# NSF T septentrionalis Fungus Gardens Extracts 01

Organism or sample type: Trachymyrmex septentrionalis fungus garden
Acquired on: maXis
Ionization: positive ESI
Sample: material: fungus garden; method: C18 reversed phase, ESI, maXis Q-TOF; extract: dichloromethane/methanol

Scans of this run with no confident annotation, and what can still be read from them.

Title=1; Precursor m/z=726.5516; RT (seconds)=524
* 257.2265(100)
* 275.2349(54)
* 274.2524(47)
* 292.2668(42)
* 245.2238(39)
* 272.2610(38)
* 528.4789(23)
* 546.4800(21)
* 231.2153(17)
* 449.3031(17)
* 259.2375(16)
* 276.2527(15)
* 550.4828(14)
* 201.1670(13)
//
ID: Composition C41H76NO9+; not identified further.

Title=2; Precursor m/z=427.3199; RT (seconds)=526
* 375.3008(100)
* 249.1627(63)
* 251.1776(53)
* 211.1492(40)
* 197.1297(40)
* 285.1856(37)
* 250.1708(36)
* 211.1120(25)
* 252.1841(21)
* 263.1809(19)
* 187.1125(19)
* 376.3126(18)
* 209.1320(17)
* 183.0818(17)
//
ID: Ion formula probably C28H43O3+. Some main peaks are unassigned, so the spectrum may be mixed.

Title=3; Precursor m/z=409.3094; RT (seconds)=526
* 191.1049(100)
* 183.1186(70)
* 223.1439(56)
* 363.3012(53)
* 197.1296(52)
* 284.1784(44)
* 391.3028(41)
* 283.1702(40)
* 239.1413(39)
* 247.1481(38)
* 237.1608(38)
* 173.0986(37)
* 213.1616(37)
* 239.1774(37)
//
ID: Ion formula probably C28H41O2+. Some main peaks are unassigned, so the spectrum may be mixed.

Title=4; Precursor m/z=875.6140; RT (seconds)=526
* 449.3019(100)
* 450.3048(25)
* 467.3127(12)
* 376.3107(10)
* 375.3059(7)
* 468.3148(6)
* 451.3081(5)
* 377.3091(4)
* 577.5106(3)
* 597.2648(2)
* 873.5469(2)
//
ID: Ion formula probably C56H84NaO6+. Likely class: Steroids and steroid derivatives. Estimated probability 0.82.
Peak assignments: 375.3059 C28H39+; 449.3019 C28H42NaO3+; 467.3127 C28H44NaO4+

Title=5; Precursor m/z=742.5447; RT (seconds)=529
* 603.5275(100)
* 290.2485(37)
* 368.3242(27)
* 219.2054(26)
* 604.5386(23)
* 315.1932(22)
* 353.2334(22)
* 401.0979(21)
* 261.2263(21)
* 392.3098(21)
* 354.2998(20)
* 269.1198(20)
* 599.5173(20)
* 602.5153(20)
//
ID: Ion formula probably C41H76NO10+. A better scan would help confirm this.

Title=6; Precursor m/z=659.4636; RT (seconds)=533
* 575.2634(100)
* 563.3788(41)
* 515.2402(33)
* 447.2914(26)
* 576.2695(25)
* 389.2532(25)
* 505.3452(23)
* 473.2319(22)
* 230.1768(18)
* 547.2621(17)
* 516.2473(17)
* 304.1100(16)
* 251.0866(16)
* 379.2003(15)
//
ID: Ion formula probably C36H68O8P+. Another ion of the same compound would help confirm this. Some main peaks are unassigned, so the spectrum may be mixed.

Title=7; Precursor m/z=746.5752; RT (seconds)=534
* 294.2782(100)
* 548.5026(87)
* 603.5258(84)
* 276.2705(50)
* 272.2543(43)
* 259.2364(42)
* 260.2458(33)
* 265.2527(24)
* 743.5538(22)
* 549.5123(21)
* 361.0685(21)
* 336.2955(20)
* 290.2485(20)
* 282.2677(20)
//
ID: Composition C41H80NO10+; not identified further. A better scan would help confirm this.

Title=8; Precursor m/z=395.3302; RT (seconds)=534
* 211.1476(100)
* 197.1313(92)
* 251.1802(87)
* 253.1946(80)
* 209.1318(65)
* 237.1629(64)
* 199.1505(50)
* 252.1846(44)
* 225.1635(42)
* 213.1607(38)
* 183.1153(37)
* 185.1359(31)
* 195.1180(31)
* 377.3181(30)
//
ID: Composition C28H43O+; not identified further. A better scan would help confirm this. Estimated probability 0.96.
Peak assignments: 197.1313 C15H17+; 209.1318 C16H17+; 211.1476 C16H19+; 225.1635 C17H21+; 237.1629 C18H21+; 251.1802 C19H23+; 253.1946 C19H25+; 377.3181 C28H41+ loss of H2O
Ranked candidates: Cerevisterol, CC(C)C(C)C=CC(C)C1CCC2C3=CC(O)C4(O)CC(O)CCC4(C)C3CCC21C as [M+H-2H2O]+, p=0.21; dehydroergosterol, CC(C)C(C)C=CC(C)C1CCC2C3=CC=C4CC(O)CCC4(C)C3=CCC21C as [M+H]+, p=0.15; Ergosta-4,6,8,22E-tetraen-11beta-OL, CC(C)C(C)C=CC(C)C1CCC2C3=C(C(O)CC21C)C1(C)CCCC=C1C=C3 as [M+H]+, p=0.11; CC(C)C(C)C=CC(C)C1CCC2C3=CC(O)C45CC4CCC5(C)C3=CCC21C as [M+H]+, p=0.09; CC(C)C(C)C=CC(C)C1CCC2C3=CC=C4CC(O)C=CC4(C)C3CCC21C as [M+H]+, p=0.04; other, p=0.40

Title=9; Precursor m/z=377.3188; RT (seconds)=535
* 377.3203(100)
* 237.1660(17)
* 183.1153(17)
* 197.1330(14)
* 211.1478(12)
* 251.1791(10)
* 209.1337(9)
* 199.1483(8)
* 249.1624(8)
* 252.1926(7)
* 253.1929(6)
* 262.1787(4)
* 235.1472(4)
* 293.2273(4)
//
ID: Ion formula probably C28H41+. A better scan would help confirm this.

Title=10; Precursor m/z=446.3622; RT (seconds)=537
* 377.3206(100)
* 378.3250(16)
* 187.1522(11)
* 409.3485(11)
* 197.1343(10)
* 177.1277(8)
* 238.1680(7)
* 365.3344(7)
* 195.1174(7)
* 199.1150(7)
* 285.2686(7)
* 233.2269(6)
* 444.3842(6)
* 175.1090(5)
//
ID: Composition C28H48NO3+; not identified further.

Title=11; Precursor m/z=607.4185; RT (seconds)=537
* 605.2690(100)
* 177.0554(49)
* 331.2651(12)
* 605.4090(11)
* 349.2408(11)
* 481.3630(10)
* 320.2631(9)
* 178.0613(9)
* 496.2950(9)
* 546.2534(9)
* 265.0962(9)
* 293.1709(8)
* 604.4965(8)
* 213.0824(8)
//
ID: Composition C35H59O8+; not identified further. A better scan would help confirm this.

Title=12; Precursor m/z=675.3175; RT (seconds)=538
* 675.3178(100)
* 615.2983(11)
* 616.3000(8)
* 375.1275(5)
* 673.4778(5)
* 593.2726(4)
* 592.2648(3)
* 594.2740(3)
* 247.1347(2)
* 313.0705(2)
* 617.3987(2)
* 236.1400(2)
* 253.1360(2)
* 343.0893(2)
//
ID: Ion formula probably C40H43N4O6+. A better scan would help confirm this.

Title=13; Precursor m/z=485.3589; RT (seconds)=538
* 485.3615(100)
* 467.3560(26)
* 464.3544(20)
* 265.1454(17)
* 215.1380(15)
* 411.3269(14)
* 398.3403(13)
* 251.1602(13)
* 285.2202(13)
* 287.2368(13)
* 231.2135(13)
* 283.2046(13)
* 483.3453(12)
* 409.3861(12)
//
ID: Ion formula probably C29H50NaO4+. Another ion of the same compound would help confirm this.

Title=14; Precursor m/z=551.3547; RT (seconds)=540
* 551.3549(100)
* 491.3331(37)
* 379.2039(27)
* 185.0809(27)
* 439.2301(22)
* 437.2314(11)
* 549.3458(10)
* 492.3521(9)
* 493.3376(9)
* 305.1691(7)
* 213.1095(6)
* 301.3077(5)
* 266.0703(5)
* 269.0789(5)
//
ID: Ion formula probably C29H52NaO8+. A better scan would help confirm this.

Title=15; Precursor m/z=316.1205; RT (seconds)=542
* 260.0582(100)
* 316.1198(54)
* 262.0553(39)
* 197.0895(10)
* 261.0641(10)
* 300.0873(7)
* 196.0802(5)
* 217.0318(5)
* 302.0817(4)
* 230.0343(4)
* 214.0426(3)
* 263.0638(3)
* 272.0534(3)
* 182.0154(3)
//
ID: [M+H]+ of C17H18ClN3O; best candidate, uncertain: Bumetrizole, Cc1cc(-n2nc3ccc(Cl)cc3n2)c(O)c(C(C)(C)C)c1. A better scan would help confirm this. Estimated probability 0.58.
Peak assignments: 260.0582 C13H11ClN3O+ loss of C4H8; 316.1198 C17H19ClN3O+ precursor
Ranked candidates for C17H18ClN3O [M+H]+: Bumetrizole, Cc1cc(-n2nc3ccc(Cl)cc3n2)c(O)c(C(C)(C)C)c1, p=0.58; other, p=0.42

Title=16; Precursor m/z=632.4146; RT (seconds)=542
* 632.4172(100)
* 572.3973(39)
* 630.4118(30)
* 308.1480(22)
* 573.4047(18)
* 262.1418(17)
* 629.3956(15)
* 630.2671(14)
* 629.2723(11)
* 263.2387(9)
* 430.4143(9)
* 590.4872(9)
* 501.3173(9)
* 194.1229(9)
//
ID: Ion formula probably C36H58NO8+. A better scan would help confirm this.

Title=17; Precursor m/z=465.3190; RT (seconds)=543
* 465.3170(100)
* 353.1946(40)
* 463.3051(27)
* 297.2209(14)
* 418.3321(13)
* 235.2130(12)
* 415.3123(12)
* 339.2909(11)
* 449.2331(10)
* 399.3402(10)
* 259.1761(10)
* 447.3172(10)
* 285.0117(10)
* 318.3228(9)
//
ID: Ion formula probably C25H46NaO6+. A better scan would help confirm this.

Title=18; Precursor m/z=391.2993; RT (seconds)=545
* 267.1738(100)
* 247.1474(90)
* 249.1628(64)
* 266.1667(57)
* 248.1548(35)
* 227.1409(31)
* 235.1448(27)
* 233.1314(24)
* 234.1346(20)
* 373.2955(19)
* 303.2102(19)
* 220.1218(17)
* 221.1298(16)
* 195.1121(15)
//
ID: Ion formula probably C28H39O+. Estimated probability 0.57.
Peak assignments: 233.1314 C18H17+; 247.1474 C19H19+; 248.1548 C19H20+•; 249.1628 C19H21+; 266.1667 C19H22O+•; 267.1738 C19H23O+; 303.2102 C23H27+ loss of C5H12O

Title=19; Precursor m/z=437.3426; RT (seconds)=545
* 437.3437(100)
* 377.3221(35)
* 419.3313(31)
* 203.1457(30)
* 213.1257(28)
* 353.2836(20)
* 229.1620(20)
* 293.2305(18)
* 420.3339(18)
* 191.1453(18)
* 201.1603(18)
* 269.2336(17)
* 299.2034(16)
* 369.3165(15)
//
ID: Losses from the precursor: H2O to 419.3313, C2H4O2 to 377.3221.

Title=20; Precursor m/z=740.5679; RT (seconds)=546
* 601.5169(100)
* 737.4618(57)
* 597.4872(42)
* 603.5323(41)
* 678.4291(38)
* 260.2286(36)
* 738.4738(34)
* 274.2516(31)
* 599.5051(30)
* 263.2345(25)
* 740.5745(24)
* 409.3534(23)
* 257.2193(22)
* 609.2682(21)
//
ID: Ion formula probably C42H78NO9+. A better scan would help confirm this.

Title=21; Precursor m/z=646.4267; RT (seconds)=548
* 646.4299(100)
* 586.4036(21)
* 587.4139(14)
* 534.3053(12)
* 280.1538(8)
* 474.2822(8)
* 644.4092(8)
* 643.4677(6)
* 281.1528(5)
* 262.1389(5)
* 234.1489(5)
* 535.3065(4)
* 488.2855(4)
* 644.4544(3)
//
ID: Ion formula probably C35H61NNaO8+. A better scan would help confirm this.

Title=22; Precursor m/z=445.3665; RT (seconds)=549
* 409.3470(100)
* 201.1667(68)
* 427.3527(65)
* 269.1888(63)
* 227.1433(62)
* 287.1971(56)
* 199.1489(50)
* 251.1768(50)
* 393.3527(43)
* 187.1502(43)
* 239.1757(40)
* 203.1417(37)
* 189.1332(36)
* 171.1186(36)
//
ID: Composition C29H49O3+; not identified further. Some main peaks are unassigned, so the spectrum may be mixed.

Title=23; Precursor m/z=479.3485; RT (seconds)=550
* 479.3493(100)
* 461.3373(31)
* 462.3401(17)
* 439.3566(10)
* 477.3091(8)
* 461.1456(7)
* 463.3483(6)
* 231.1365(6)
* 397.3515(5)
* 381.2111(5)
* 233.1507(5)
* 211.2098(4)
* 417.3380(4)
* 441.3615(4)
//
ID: Ion formula probably C30H48NaO3+.

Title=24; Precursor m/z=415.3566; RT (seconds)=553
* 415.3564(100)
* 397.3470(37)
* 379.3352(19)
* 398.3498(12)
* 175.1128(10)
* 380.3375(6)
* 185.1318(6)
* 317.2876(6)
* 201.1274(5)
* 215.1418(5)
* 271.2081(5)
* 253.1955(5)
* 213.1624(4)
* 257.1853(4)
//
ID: Composition C28H47O2+; not identified further. A better scan would help confirm this. Estimated probability 0.95.
Peak assignments: 185.1318 C14H17+; 201.1274 C14H17O+; 215.1418 C15H19O+; 379.3352 C28H43+ loss of 2 H2O; 397.3470 C28H45O+ loss of H2O; 415.3564 C28H47O2+ precursor
Ranked candidates for C28H46O2 [M+H]+: CC(C)C(C)CC(O)C(C)C1CCC2C3=CC=C4CC(O)CCC4(C)C3CCC21C, p=0.31; CC(C)C(C)CCC(C)C1CCC2C3=CC4OC45CC(O)CCC5(C)C3CCC21C, p=0.04; CC(C)CCCC(C)C1CCC2C3CCC4C5(CO5)C(=O)CCC4(C)C3CCC12C, p=0.04; other, p=0.61

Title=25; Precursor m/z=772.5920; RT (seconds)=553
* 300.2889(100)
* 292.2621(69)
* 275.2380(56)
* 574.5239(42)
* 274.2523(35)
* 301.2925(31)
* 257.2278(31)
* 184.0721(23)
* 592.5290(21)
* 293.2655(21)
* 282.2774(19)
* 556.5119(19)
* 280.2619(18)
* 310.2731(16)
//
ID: Probably HexCer 37:2;O4, C43H81NO10, as [M+H]+. Estimated probability 0.82.
Peak assignments: 184.0721 C9H12O4+•; 274.2523 C19H32N+; 275.2380 C19H31O+; 280.2619 C18H34NO+; 292.2621 C19H34NO+; 300.2889 C18H38NO2+; 310.2731 C19H36NO2+; 592.5290 C37H70NO4+

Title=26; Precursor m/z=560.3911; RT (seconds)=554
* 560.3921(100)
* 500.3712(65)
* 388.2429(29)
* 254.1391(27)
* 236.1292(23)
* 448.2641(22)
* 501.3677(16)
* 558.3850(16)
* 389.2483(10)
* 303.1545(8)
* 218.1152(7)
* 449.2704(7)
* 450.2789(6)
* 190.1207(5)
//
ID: Ion formula probably C31H55NNaO6+. A better scan would help confirm this.

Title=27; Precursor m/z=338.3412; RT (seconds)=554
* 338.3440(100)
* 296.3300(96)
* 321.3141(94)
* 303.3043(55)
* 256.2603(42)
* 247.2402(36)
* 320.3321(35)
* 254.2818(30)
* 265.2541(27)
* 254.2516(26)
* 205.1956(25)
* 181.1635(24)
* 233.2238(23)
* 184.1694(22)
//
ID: Losses from the precursor: NH3 to 321.3141, H2O + NH3 to 303.3043, C2H2O to 296.3300. Ranked ion formulas (unconfirmed): C22H44NO+ 0.94. If right, neutral C22H43NO, [M+H]+. Under C22H44NO+: main product ions: 321.3141 C22H41O+, 320.3321 C22H42N+, 303.3043 C22H39+, 296.3300 C20H42N+, 184.1694 C11H22NO+.

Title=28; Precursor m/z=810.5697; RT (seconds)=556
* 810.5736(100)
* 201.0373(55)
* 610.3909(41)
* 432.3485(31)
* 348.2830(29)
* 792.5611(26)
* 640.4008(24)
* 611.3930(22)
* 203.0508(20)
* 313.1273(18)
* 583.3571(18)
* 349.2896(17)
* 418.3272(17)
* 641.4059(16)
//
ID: A weak lead: HexCer 37:2;O5, C43H81NO11, [M+Na]+. Another ion of the same compound would help confirm this. Estimated probability 0.50.
Peak assignments: 201.0373 C6H10NaO6+; 313.1273 C15H21O7+; 349.2896 C26H37+; 418.3272 C24H45NNaO3+; 432.3485 C27H46NO3+; 610.3909 C31H57NNaO9+; 640.4008 C32H59NNaO10+; 792.5611 C43H79NNaO10+ loss of H2O; 810.5736 C43H81NNaO11+ precursor

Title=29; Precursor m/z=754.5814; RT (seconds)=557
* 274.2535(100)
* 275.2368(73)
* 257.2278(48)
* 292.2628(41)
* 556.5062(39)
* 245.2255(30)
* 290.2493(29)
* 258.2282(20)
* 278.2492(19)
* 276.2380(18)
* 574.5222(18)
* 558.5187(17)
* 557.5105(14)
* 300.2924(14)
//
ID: A weak lead: HexCer 37:3;O3, C43H79NO9, [M+H]+. A better scan would help confirm this. Estimated probability 0.69.
Peak assignments: 245.2255 C18H29+; 274.2535 C19H32N+; 275.2368 C19H31O+; 292.2628 C19H34NO+
